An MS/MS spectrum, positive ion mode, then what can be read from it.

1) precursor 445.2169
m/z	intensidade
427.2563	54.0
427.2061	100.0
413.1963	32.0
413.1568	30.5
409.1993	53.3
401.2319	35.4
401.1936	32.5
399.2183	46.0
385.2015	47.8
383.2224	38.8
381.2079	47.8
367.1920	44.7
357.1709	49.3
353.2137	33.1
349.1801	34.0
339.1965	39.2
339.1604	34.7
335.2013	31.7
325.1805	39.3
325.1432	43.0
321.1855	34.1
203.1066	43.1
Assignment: Mass differences fit H2O to 427.2061. No formula scored well. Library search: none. Elutes at 8.0 min.

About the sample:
Source given for the study: environmental samples
Acquired on: Q Exactive
This injection: setting: California Current Ecosystem, deep water (>500 m); material: deep seawater dissolved organic matter
Project: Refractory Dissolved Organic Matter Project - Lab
Tags: dissolved organic matter
Accession: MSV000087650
